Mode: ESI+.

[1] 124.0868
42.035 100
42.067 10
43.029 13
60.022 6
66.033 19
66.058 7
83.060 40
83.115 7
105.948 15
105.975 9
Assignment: Composition C6H10N3+; not identified further. This scan alone may not settle the call. Elutes at 88 s.

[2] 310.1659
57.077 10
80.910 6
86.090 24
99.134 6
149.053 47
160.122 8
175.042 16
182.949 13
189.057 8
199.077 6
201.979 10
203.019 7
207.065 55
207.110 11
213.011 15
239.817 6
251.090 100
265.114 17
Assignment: Composition C16H24NO5+; not identified further. Elutes at 91 s.

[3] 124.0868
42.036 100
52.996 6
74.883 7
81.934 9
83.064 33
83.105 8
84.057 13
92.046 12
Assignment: Best ion formula, uncertain: C6H10N3+. This scan alone may not settle the call. Some main peaks are unassigned, so the spectrum may be mixed. Elutes at 42 s.

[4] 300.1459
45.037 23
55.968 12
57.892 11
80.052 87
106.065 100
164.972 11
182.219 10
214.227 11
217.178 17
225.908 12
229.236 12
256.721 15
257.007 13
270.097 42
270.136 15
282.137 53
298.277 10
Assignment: Neutral losses: CH2O to 270.136. Low-mass fragments fit 106.065 C7H8N+. Elutes at 60 s.

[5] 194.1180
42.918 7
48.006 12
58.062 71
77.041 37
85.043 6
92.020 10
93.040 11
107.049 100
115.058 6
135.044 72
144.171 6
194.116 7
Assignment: Composition C11H16NO2+; not identified further. This scan alone may not settle the call. Confidence 0.94. Elutes at 55 s.
Annotated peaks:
  107.049 = C7H7O+ (C4H9NO lost)
  135.044 = C8H7O2+ (C3H9N lost)
  194.116 = C11H16NO2+ precursor

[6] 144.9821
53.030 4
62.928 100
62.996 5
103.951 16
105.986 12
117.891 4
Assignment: Likely inorganic or metal-containing ion. This scan alone may not settle the call. Confidence 0.69. Elutes at 37 s.

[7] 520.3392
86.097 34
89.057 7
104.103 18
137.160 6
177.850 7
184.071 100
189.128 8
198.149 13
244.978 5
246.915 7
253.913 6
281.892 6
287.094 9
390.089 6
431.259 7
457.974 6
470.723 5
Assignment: Best ion formula, uncertain: C26H51NO7P+. Elutes at 91 s.

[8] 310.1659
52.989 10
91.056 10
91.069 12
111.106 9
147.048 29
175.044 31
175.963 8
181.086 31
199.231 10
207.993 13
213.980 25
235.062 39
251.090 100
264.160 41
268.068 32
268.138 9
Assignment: Composition C16H24NO5+; not identified further. Some main peaks are unassigned, so the spectrum may be mixed. Elutes at 99 s.

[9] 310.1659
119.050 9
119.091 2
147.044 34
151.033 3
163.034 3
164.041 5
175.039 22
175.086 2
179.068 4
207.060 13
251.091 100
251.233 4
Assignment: Best ion formula, uncertain: C16H24NO5+. The call may need more than this one scan. Confidence 0.66. Elutes at 56 s.
Annotated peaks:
  147.044 = C9H7O2+
  251.091 = C13H15O5+ (C3H9N lost)

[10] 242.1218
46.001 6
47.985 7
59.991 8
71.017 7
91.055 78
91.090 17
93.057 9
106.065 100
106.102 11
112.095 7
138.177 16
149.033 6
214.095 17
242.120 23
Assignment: Best ion formula, uncertain: C12H20NO2S+. This scan alone may not settle the call. Confidence 0.66. Elutes at 57 s.
Annotated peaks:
  59.991 = CH2NS+
  91.055 = C7H7+
  106.065 = C7H8N+
  242.120 = C12H20NO2S+ precursor

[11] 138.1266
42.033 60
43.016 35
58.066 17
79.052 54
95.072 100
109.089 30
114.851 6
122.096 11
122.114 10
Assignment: Neutral losses: C3H9N to 79.052. Low-mass fragments fit 58.066 C3H8N+. Elutes at 75 s.

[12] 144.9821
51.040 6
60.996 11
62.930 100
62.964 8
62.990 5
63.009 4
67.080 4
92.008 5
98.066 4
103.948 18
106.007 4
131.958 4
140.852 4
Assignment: Likely inorganic or metal-containing ion. This scan alone may not settle the call. Confidence 0.75. Elutes at 107 s.

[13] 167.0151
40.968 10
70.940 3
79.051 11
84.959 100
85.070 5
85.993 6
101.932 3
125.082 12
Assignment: Likely inorganic or metal-containing ion. Confidence 0.80. Elutes at 69 s.

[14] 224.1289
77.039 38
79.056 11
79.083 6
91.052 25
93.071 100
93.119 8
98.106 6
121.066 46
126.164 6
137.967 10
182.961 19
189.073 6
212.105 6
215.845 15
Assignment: Best ion formula, uncertain: C12H18NO3+. The call may need more than this one scan. Confidence 0.80. Elutes at 60 s.
Annotated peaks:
  77.039 = C6H5+
  93.071 = C7H9+
  121.066 = C8H9O+

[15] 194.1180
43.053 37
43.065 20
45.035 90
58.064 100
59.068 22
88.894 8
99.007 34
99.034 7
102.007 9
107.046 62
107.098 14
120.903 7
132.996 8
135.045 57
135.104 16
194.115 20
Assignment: Composition C11H16NO2+; not identified further. This scan alone may not settle the call. Elutes at 107 s.

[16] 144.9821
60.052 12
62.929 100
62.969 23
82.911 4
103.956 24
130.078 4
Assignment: Likely inorganic or metal-containing ion. Confidence 0.80. Elutes at 46 s.

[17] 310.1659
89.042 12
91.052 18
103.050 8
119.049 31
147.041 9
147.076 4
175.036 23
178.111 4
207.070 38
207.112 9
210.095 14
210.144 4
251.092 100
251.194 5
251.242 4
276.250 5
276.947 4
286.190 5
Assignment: Composition C16H24NO5+; not identified further. Class: Cinnamic acids and derivatives. This scan alone may not settle the call. Confidence 0.92. Elutes at 74 s.
Annotated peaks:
  119.049 = C8H7O+
  251.092 = C13H15O5+ (C3H9N lost)

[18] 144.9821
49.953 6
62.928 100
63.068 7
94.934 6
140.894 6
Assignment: Best ion formula, uncertain: C2H7ClO3P+. Some main peaks are unassigned, so the spectrum may be mixed. Elutes at 53 s.

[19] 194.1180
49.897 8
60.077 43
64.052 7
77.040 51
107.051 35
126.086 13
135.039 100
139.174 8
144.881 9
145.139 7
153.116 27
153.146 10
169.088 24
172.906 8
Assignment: Composition C11H16NO2+; not identified further. This scan alone may not settle the call. Some main peaks are unassigned, so the spectrum may be mixed. Elutes at 82 s.

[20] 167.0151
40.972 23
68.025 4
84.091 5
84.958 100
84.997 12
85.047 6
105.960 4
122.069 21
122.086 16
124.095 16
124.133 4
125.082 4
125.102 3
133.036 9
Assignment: Likely inorganic or metal-containing ion. Confidence 0.80. Elutes at 97 s.

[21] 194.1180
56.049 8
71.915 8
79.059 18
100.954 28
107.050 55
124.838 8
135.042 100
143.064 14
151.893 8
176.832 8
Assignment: Composition C11H16NO2+; not identified further. This scan alone may not settle the call. Some main peaks are unassigned, so the spectrum may be mixed. Elutes at 46 s.

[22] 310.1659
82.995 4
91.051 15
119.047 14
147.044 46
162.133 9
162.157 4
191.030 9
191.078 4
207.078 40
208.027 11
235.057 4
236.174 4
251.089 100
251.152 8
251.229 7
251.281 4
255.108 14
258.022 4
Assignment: Composition C16H24NO5+; not identified further. Elutes at 81 s.

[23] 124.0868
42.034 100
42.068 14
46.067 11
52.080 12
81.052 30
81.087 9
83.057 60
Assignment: Composition C6H10N3+; not identified further. This scan alone may not settle the call. Some main peaks are unassigned, so the spectrum may be mixed. Elutes at 105 s.

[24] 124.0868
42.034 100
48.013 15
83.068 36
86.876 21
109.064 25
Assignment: C6H10N3+; most likely C6H9N3 as [M+H]+. No structure assigned. Confidence 0.88. Elutes at 52 s.
Annotated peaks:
  42.034 = C2H4N+ (C4H6N2 lost)
  109.064 = C5H7N3+•
Chance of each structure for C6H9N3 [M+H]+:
  3,6-dimethylpyrimidin-4-amine, CC1=C=C(N)N(C)C=N1 12%
  2-N-methylpyridine-2,5-diamine, CNc1ccc(N)cn1 4%
  1-methyl-2-methylidenepyrimidin-5-amine, C=C1N=CC(N)=CN1C 4%
  other 80%

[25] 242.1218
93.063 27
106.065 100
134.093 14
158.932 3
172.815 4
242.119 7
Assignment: Best ion formula, uncertain: C12H20NO2S+. Confidence 0.52. Elutes at 97 s.
Annotated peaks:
  106.065 = C7H8N+
  242.119 = C12H20NO2S+ precursor

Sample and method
Organism or sample type: Arabidopsis thaliana
Sample: method: Q-TOF positive MS/MS; genotype: transgenic line 111 (introduced gene)
Data set: Metabolomics Workbench ST000320 - GNPS - Single treatment gene impact on Arabidopsis metabolites
MassIVE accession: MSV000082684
